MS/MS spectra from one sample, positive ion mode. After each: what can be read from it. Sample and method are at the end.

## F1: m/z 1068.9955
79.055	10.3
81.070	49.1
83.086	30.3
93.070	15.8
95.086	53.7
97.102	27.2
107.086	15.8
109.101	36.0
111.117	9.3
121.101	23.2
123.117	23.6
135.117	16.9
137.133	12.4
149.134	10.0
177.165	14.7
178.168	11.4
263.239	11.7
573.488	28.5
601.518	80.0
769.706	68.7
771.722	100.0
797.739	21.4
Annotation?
Ion formula probably C69H130NO6+. RT = 16.3 min.
Annotated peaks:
797.739 C53H97O4+
771.722 C51H95O4+
263.239 C18H31O+
177.165 C13H21+
149.134 C11H17+
137.133 C10H17+
135.117 C10H15+
123.117 C9H15+
121.101 C9H13+
111.117 C8H15+
109.101 C8H13+
107.086 C8H11+
97.102 C7H13+
95.086 C7H11+
93.070 C7H9+
83.086 C6H11+
81.070 C6H9+
79.055 C6H7+

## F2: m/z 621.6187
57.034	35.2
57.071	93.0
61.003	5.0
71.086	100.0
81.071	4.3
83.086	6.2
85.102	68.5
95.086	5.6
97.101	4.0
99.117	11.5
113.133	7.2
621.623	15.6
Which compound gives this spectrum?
Ranked ion formulas (unconfirmed): C41H81O3+, score 0.89. If right, neutral C41H80O3, [M+H]+. If C41H81O3+: peaks explained: 113.133 C8H17+, 99.117 C7H15+, 97.101 C7H13+, 95.086 C7H11+, 85.102 C6H13+, 83.086 C6H11+, 81.071 C6H9+, 71.086 C5H11+, 57.071 C4H9+, 57.034 C3H5O+. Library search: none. RT = 16.2 min

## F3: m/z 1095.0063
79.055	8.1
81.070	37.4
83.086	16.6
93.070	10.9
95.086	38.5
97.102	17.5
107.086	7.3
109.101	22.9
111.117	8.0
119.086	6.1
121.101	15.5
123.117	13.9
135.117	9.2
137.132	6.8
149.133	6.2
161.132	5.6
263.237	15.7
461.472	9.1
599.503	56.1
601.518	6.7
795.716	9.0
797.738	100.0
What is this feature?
The ion is C71H132NO6+. Likely class: Glycerolipids. Estimated probability 0.98. RT = 16.3 min.
Annotated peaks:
461.472 C32H61O+
263.237 C18H31O+
161.132 C12H17+
149.133 C11H17+
135.117 C10H15+
123.117 C9H15+
121.101 C9H13+
119.086 C9H11+
111.117 C8H15+
109.101 C8H13+
107.086 C8H11+
97.102 C7H13+
95.086 C7H11+
93.070 C7H9+
83.086 C6H11+
81.070 C6H9+
79.055 C6H7+

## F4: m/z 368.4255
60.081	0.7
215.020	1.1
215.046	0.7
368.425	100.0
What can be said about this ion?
Ion formula probably C25H54N+. A better scan would help confirm this. RT = 16.3 min

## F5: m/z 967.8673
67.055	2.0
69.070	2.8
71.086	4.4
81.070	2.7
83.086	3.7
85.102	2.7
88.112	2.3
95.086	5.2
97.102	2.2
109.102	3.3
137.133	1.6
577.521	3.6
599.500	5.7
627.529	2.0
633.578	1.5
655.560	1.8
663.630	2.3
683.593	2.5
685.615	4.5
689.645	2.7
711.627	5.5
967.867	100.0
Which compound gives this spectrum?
The ion is C61H116NaO6+. Likely class: Glycerolipids. Estimated probability 0.98. RT = 16.0 min.
Annotated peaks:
967.867 C61H116NaO6+ precursor
711.627 C45H84NaO4+
137.133 C10H17+
109.102 C8H13+
97.102 C7H13+
95.086 C7H11+
85.102 C6H13+
83.086 C6H11+
81.070 C6H9+
71.086 C5H11+
69.070 C5H9+
67.055 C5H7+

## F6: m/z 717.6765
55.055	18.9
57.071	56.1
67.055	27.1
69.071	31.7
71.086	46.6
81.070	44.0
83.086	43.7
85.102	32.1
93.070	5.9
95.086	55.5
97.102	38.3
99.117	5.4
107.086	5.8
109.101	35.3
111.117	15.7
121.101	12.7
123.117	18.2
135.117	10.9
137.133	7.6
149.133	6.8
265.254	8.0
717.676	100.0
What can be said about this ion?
Ion formula probably C47H89O4+. Estimated probability 0.86. RT = 16.3 min.
Annotated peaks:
717.676 C47H89O4+ precursor
265.254 C18H33O+
149.133 C11H17+
137.133 C10H17+
135.117 C10H15+
123.117 C9H15+
121.101 C9H13+
111.117 C8H15+
109.101 C8H13+
107.086 C8H11+
99.117 C7H15+
97.102 C7H13+
95.086 C7H11+
93.070 C7H9+
85.102 C6H13+
83.086 C6H11+
81.070 C6H9+
71.086 C5H11+
69.071 C5H9+
67.055 C5H7+
57.071 C4H9+
55.055 C4H7+

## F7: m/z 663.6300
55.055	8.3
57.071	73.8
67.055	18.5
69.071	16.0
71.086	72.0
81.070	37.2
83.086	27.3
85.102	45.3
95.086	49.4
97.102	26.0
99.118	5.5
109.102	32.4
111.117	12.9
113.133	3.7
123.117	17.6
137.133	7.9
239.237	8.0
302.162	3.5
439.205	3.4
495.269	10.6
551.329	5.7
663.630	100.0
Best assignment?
Ion formula probably C43H83O4+. RT = 16.0 min.
Annotated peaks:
663.630 C43H83O4+ precursor
137.133 C10H17+
123.117 C9H15+
113.133 C8H17+
111.117 C8H15+
109.102 C8H13+
99.118 C7H15+
97.102 C7H13+
95.086 C7H11+
85.102 C6H13+
83.086 C6H11+
81.070 C6H9+
71.086 C5H11+
69.071 C5H9+
67.055 C5H7+
57.071 C4H9+
55.055 C4H7+

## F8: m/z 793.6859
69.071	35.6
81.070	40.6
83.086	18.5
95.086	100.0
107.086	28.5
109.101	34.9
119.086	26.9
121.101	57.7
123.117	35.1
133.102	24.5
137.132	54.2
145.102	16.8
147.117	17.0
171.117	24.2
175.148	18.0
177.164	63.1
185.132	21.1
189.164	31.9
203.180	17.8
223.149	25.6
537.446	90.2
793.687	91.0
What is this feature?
Small ions: 171.117 C13H15+, 147.117 C11H15+, 145.102 C11H13+, 133.102 C10H13+, 123.117 C9H15+, 121.101 C9H13+, 119.086 C9H11+, 109.101 C8H13+, 107.086 C8H11+, 95.086 C7H11+, 83.086 C6H11+, 81.070 C6H9+, 69.071 C5H9+. No confident formula. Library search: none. RT = 16.2 min

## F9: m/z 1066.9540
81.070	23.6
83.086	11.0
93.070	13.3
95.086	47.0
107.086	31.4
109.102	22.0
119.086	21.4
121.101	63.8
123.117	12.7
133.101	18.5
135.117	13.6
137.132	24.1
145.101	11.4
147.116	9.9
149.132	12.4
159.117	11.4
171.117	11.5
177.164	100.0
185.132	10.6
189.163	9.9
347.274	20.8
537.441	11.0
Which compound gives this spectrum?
Small ions: 171.117 C13H15+, 149.132 C11H17+, 145.101 C11H13+, 137.132 C10H17+, 135.117 C10H15+, 133.101 C10H13+, 123.117 C9H15+, 121.101 C9H13+, 119.086 C9H11+, 109.102 C8H13+, 107.086 C8H11+, 95.086 C7H11+, 93.070 C7H9+, 83.086 C6H11+, 81.070 C6H9+. No confident formula. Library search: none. RT = 16.2 min

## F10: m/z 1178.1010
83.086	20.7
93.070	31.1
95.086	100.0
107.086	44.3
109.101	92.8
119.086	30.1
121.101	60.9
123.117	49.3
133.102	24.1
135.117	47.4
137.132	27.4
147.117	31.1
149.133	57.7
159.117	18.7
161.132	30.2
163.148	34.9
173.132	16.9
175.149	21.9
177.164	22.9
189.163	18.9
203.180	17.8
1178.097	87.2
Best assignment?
Small ions: 163.148 C12H19+, 161.132 C12H17+, 159.117 C12H15+, 149.133 C11H17+, 147.117 C11H15+, 137.132 C10H17+, 135.117 C10H15+, 133.102 C10H13+, 123.117 C9H15+, 121.101 C9H13+, 119.086 C9H11+, 109.101 C8H13+, 107.086 C8H11+, 95.086 C7H11+, 93.070 C7H9+, 83.086 C6H11+. No confident formula. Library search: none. RT = 16.0 min

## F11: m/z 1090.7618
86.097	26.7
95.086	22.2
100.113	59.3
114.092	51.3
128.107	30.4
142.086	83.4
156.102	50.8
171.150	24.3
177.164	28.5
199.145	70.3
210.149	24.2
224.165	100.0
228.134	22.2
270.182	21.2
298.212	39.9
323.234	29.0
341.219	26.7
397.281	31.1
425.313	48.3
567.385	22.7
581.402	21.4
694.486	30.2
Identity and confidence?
Ion C55H100N11O11+, likely [M+H]+ of C55H99N11O11; structure open. Estimated probability 0.77. RT = 16.2 min.
Annotated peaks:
323.234 C18H31N2O3+
270.182 C13H24N3O3+
228.134 C10H18N3O3+
224.165 C13H22NO2+
210.149 C12H20NO2+
199.145 C10H19N2O2+
177.164 C13H21+
171.150 C9H19N2O+
156.102 C8H14NO2+
142.086 C7H12NO2+
128.107 C7H14NO+
114.092 C6H12NO+
100.113 C6H14N+
95.086 C7H11+
86.097 C5H12N+
Candidates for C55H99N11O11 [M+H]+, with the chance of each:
CCC1NC(=O)CN(C)C(=O)C(C(C)C)N(C)C(=O)C(CC(C)C)N(C)C(=O)C(CC(C)C)N(C)C(=O)C(C)NC(=O)C(C)NC(=O)C(CC(C)C)N(C)C(=O)C(C(C)C)NC(=O)C(CC(C)C)N(C)C(=O)CN(C)C1=O (0.17)
none of these (0.83)

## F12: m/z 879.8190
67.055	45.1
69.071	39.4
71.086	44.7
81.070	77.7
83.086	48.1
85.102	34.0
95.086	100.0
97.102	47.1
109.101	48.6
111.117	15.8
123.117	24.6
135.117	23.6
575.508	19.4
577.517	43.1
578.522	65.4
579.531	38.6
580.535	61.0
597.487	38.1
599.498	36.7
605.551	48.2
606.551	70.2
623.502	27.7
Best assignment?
Small ions: 135.117 C10H15+, 123.117 C9H15+, 111.117 C8H15+, 109.101 C8H13+, 97.102 C7H13+, 95.086 C7H11+, 85.102 C6H13+, 83.086 C6H11+, 81.070 C6H9+, 71.086 C5H11+, 69.071 C5H9+, 67.055 C5H7+. No confident formula. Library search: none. RT = 16.3 min

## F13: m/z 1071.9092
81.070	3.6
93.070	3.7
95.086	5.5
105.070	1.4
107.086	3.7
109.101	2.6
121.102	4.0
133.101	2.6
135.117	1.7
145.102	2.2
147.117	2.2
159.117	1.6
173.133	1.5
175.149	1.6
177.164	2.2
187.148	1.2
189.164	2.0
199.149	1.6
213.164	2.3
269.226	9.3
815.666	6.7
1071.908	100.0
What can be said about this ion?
Small ions: 173.133 C13H17+, 159.117 C12H15+, 147.117 C11H15+, 145.102 C11H13+, 135.117 C10H15+, 133.101 C10H13+, 121.102 C9H13+, 109.101 C8H13+, 107.086 C8H11+, 105.070 C8H9+, 95.086 C7H11+, 93.070 C7H9+, 81.070 C6H9+. No confident formula. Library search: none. RT = 16.2 min

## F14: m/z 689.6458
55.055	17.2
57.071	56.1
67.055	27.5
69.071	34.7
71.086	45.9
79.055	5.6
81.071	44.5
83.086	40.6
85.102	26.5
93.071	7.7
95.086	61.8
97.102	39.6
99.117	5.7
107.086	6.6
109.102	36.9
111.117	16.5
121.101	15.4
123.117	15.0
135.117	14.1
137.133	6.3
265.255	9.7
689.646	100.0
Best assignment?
Ion formula probably C45H85O4+. RT = 16.0 min.
Annotated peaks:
689.646 C45H85O4+ precursor
265.255 C18H33O+
137.133 C10H17+
135.117 C10H15+
123.117 C9H15+
121.101 C9H13+
111.117 C8H15+
109.102 C8H13+
107.086 C8H11+
99.117 C7H15+
97.102 C7H13+
95.086 C7H11+
93.071 C7H9+
85.102 C6H13+
83.086 C6H11+
81.071 C6H9+
79.055 C6H7+
71.086 C5H11+
69.071 C5H9+
67.055 C5H7+
57.071 C4H9+
55.055 C4H7+

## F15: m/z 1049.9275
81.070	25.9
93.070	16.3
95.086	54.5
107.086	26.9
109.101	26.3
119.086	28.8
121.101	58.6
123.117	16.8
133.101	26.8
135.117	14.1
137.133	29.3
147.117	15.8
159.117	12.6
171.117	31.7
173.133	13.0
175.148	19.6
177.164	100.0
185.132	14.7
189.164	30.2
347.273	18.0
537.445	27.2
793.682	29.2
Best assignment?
Small ions: 173.133 C13H17+, 171.117 C13H15+, 159.117 C12H15+, 137.133 C10H17+, 135.117 C10H15+, 133.101 C10H13+, 123.117 C9H15+, 121.101 C9H13+, 119.086 C9H11+, 109.101 C8H13+, 107.086 C8H11+, 95.086 C7H11+, 93.070 C7H9+, 81.070 C6H9+. No confident formula. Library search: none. RT = 16.2 min

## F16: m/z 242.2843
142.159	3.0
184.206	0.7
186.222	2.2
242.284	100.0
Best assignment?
Likely Tetrabutylammonium, CCCC[N+](CCCC)(CCCC)CCCC or a close isomer (C16H36N, [M]+). Likely class: Organonitrogen compounds. Estimated probability 0.88. RT = 16.3 min.
Annotated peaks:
242.284 C16H36N+ precursor
186.222 C12H28N+ (loss of C4H8)
184.206 C12H26N+ (loss of C4H10)
142.159 C9H20N+ (loss of C7H16)
Candidates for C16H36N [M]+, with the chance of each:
Tetrabutylammonium, CCCC[N+](CCCC)(CCCC)CCCC (0.48)
none of these (0.52)

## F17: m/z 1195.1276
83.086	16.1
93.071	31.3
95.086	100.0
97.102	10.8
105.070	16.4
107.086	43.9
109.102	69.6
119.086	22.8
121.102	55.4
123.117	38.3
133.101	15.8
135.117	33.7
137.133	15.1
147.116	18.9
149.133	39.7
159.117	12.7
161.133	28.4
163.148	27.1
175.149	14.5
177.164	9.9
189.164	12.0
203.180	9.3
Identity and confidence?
Small ions: 161.133 C12H17+, 159.117 C12H15+, 149.133 C11H17+, 137.133 C10H17+, 135.117 C10H15+, 133.101 C10H13+, 123.117 C9H15+, 121.102 C9H13+, 119.086 C9H11+, 109.102 C8H13+, 107.086 C8H11+, 105.070 C8H9+, 97.102 C7H13+, 95.086 C7H11+, 93.071 C7H9+, 83.086 C6H11+. No confident formula. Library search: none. RT = 16.0 min

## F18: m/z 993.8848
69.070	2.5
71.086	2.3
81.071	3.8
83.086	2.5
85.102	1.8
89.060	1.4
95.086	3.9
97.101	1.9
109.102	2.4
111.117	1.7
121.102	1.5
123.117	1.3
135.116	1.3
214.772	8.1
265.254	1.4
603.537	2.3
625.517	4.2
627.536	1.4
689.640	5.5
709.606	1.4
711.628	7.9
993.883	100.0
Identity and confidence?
Ion formula probably C65H117O6+. RT = 16.0 min

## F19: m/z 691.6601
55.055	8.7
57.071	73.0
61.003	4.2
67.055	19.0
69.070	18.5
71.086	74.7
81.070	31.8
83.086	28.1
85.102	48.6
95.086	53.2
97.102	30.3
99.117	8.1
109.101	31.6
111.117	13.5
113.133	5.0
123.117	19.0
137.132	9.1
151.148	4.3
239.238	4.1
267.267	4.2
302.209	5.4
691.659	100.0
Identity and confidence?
Ion formula probably C45H87O4+. Estimated probability 0.69. RT = 16.4 min.
Annotated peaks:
691.659 C45H87O4+ precursor
239.238 C16H31O+
151.148 C11H19+
137.132 C10H17+
123.117 C9H15+
113.133 C8H17+
111.117 C8H15+
109.101 C8H13+
99.117 C7H15+
97.102 C7H13+
95.086 C7H11+
85.102 C6H13+
83.086 C6H11+
81.070 C6H9+
71.086 C5H11+
69.070 C5H9+
67.055 C5H7+
57.071 C4H9+
55.055 C4H7+

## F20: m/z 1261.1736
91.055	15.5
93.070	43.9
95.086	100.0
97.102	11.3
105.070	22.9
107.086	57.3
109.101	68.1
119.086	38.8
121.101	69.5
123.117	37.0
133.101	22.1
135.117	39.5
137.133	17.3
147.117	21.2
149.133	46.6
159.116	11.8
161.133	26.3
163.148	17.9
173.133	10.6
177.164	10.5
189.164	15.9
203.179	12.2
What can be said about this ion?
Small ions: 173.133 C13H17+, 161.133 C12H17+, 149.133 C11H17+, 147.117 C11H15+, 137.133 C10H17+, 135.117 C10H15+, 133.101 C10H13+, 123.117 C9H15+, 121.101 C9H13+, 119.086 C9H11+, 109.101 C8H13+, 107.086 C8H11+, 105.070 C8H9+, 97.102 C7H13+, 95.086 C7H11+, 93.070 C7H9+, 91.055 C7H7+. Possible markers: 91.055 (benzyl or tropylium). No confident formula. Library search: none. RT = 16.4 min

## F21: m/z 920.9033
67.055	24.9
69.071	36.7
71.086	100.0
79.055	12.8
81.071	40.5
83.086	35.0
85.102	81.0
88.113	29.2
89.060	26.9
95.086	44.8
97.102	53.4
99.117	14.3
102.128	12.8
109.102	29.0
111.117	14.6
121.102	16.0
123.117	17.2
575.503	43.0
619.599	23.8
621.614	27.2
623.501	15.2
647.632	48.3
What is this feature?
Ion formula probably C59H118NO5+. Estimated probability 0.58. RT = 16.2 min.
Annotated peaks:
123.117 C9H15+
121.102 C9H13+
111.117 C8H15+
109.102 C8H13+
99.117 C7H15+
97.102 C7H13+
95.086 C7H11+
85.102 C6H13+
83.086 C6H11+
81.071 C6H9+
79.055 C6H7+
71.086 C5H11+
69.071 C5H9+
67.055 C5H7+

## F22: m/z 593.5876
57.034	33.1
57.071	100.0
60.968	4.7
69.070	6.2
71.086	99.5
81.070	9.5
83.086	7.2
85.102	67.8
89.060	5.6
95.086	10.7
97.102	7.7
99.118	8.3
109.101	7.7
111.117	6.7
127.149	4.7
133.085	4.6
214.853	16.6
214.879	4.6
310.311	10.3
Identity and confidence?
Ranked ion formulas (unconfirmed): C39H77O3+, score 0.88. If right, neutral C39H76O3, [M+H]+. If C39H77O3+: fragments: 127.149 C9H19+, 111.117 C8H15+, 109.101 C8H13+, 99.118 C7H15+, 97.102 C7H13+, 95.086 C7H11+, 85.102 C6H13+, 83.086 C6H11+, 81.070 C6H9+, 71.086 C5H11+, 69.070 C5H9+, 57.071 C4H9+, 57.034 C3H5O+. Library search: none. RT = 16.3 min

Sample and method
Organism or sample type: Mus musculus
MS platform: Thermo Q Exactive HF-X Orbitrap
Sample: material: liver; genotype: p53 K316P mutant; extract: water/methanol/MTBE liquid-liquid partition; method: reversed phase C18 lipidomics, positive/negative switching; strain: C57BL/6J; chromatography: Reversed phase; Acquity BEH C18 (100 x 2.1mm, 1.7um)
Data set: p53 K316P mutation results in increased liver triglyceride levels and increased rates of de novo lipogenesis.
